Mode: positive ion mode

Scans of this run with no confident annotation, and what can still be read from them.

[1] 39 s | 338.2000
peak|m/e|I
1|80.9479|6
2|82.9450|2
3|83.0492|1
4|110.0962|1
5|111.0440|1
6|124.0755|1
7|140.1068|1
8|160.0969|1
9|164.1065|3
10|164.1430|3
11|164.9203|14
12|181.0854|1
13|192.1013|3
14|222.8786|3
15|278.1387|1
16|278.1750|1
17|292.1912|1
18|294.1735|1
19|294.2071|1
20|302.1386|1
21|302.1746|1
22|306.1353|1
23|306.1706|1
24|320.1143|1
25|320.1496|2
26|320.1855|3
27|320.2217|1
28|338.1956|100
Small ions: 164.1430 C11H18N+, 164.1065 C10H14NO+, 111.0440 C6H7O2+. Formula: undetermined. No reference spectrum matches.

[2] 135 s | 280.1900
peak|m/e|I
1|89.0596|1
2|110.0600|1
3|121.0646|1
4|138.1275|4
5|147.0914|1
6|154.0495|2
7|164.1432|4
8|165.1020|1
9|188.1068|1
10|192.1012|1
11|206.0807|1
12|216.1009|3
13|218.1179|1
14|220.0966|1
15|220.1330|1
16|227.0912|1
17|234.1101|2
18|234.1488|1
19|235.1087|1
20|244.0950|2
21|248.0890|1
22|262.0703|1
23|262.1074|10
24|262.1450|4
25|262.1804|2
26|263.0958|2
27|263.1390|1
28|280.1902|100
Mass differences fit H2O to 262.1804, C2H6O to 234.1488. Ion formula probably C16H26NO3+. A better scan would help confirm this.

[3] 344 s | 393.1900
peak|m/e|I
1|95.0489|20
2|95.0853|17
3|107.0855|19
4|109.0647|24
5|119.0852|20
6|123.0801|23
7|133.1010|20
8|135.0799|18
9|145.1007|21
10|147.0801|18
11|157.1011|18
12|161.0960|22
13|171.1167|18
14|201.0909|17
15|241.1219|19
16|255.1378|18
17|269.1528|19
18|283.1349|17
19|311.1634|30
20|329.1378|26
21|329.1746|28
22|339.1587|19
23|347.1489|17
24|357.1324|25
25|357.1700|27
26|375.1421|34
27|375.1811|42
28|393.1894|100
Mass differences fit C2H6O to 347.1489, 3 H2O to 339.1587, CH2O2 + H2O to 329.1746. Likely formula C21H28O7 ([M+H]+, ion C21H29O7+). Likely class: Prenol lipids.
